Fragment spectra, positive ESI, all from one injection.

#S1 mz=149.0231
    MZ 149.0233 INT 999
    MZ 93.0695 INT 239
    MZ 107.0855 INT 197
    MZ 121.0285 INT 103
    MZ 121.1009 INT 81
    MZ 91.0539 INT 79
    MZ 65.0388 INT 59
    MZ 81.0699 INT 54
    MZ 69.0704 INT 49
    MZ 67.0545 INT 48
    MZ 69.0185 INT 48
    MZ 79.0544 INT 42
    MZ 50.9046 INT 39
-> Ion formula C8H5O3+; adduct and structure open. tR 8.0 min.

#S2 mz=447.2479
    MZ 447.2477 INT 999 (precursor)
    MZ 134.9816 INT 551 (CH5NaO4P+)
    MZ 313.2729 INT 348 (C19H37O3+ loss of CH4NaO4P)
    MZ 183.0418 INT 252
    MZ 155.0104 INT 146
    MZ 57.0703 INT 110 (C4H9+)
    MZ 148.0519 INT 64 (C9H8O2+•)
    MZ 98.9836 INT 63
    MZ 176.9920 INT 59 (C3H7NaO5P+)
    MZ 86.8873 INT 55
    MZ 123.9454 INT 55
    MZ 81.0704 INT 55 (C6H9+)
-> Tentatively CCCCCCCCCCCCCCCC(=O)OCC(O)COP(=O)(O)OC or a related isomer (C20H41O7P, [M+Na]+). tR 8.4 min.
Candidates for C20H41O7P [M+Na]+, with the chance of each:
  CCCCCCCCCCCCCCCC(=O)OCC(O)COP(=O)(O)OC (0.60)
  CCCCCCCCCCCCCCC(=O)OCC(COP(=O)(O)OC)OC (in silico) (0.03)
  other (0.37)

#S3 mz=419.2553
    MZ 155.0102 INT 999 (C3H8O5P+)
    MZ 337.1820 INT 289
    MZ 98.9841 INT 204 (H4O4P+)
    MZ 83.0856 INT 191 (C6H11+)
    MZ 95.0853 INT 189 (C7H11+)
    MZ 355.1917 INT 122
    MZ 69.0702 INT 116 (C5H9+)
    MZ 75.0442 INT 113 (C3H7O2+)
    MZ 57.0339 INT 108 (C3H5O+)
    MZ 121.1012 INT 105 (C9H13+)
    MZ 81.0699 INT 97 (C6H9+)
    MZ 57.0702 INT 92 (C4H9+)
    MZ 135.1170 INT 87 (C10H15+)
    MZ 71.0858 INT 85 (C5H11+)
    MZ 335.1682 INT 74
    MZ 109.1009 INT 73 (C8H13+)
    MZ 265.2509 INT 67
    MZ 169.9634 INT 63
    MZ 67.0546 INT 55 (C5H7+)
    MZ 369.7005 INT 51
    MZ 214.8033 INT 51
    MZ 223.0858 INT 49
-> Ion formula C21H40O6P+; adduct and structure open. Class: Glycerophospholipids. tR 8.4 min.

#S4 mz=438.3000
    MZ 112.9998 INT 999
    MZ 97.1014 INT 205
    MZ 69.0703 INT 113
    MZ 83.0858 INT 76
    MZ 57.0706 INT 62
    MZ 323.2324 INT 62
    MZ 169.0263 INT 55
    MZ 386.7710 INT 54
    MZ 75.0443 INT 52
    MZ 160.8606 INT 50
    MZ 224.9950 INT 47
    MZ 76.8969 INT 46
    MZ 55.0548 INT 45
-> Low-mass fragments fit 97.1014 C7H13+, 83.0858 C6H11+, 75.0443 C3H7O2+, 69.0703 C5H9+. tR 8.6 min.

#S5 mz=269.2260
    MZ 269.2260 INT 999 (precursor)
    MZ 157.1015 INT 521 (C12H13+ loss of C8H16)
    MZ 199.1477 INT 210 (C15H19+ loss of C5H10)
    MZ 171.1171 INT 209 (C13H15+ loss of C7H14)
    MZ 185.1321 INT 182 (C14H17+ loss of C6H12)
    MZ 135.1169 INT 93 (C10H15+ loss of C10H14)
    MZ 83.0856 INT 85 (C6H11+ loss of C14H18)
    MZ 69.0702 INT 84 (C5H9+)
    MZ 131.0857 INT 78 (C10H11+ loss of C10H18)
    MZ 143.0855 INT 76 (C11H11+ loss of C9H18)
    MZ 129.0703 INT 72 (C10H9+ loss of C10H20)
    MZ 121.1012 INT 71 (C9H13+ loss of C11H16)
    MZ 107.0855 INT 70 (C8H11+ loss of C12H18)
    MZ 93.0699 INT 70 (C7H9+ loss of C13H20)
    MZ 117.0694 INT 67 (C9H9+ loss of C11H20)
    MZ 201.1634 INT 67 (C15H21+ loss of C5H8)
    MZ 219.2126 INT 67
    MZ 97.1011 INT 64 (C7H13+ loss of C13H16)
    MZ 111.1168 INT 64 (C8H15+ loss of C12H14)
    MZ 57.0702 INT 59 (C4H9+)
    MZ 149.1328 INT 56 (C11H17+ loss of C9H12)
    MZ 95.0855 INT 56 (C7H11+ loss of C13H18)
    MZ 237.2215 INT 53
    MZ 67.0544 INT 51 (C5H7+)
    MZ 186.0135 INT 43
    MZ 153.9293 INT 40
-> Likely the lipid FA 20:4 (C20H32O2, [M+H-2H2O]+). tR 8.7 min.

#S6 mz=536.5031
    MZ 264.2685 INT 999 (C18H34N+)
    MZ 252.2690 INT 217 (C17H34N+)
    MZ 282.2787 INT 115 (C18H36NO+)
    MZ 396.6651 INT 53
-> Tentatively the lipid Cer 34:2;O2 (C34H65NO3, [M+H]+). tR 10.1 min.

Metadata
Sample origin: Mus musculus
Acquired on: Q Exactive
Method: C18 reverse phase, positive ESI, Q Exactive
Sex: female
Material: vagina
Extract: methanol-water (1:1)
Title: ABX 3D Mouse Plates 17-21
